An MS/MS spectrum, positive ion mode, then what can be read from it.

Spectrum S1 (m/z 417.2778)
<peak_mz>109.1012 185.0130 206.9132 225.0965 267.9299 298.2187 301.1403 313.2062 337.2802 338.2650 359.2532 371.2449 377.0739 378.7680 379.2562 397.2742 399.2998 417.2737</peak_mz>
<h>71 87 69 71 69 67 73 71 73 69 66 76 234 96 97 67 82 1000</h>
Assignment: No annotation. Elutes at 11.3 min.

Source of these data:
Source given for the study: mixed oral bacterial isolates
MS platform: maXis
Material: biofilm extract
Title: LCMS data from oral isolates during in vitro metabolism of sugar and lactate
